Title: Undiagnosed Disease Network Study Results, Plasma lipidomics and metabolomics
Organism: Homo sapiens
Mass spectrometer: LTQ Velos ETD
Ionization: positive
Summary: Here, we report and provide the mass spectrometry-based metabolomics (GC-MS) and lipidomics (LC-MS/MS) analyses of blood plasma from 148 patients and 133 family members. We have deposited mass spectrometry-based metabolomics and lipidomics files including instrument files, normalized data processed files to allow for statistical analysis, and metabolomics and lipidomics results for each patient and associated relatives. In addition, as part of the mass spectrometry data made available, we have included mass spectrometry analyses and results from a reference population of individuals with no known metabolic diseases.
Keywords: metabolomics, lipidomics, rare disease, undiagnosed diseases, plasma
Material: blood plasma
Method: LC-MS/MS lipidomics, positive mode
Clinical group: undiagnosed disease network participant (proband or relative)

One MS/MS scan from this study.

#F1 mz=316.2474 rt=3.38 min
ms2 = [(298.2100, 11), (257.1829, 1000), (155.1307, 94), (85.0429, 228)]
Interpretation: Ion formula C17H34NO4+; adduct and structure open. This scan alone may not settle the call. Much of the strong signal is not assigned to this ion.
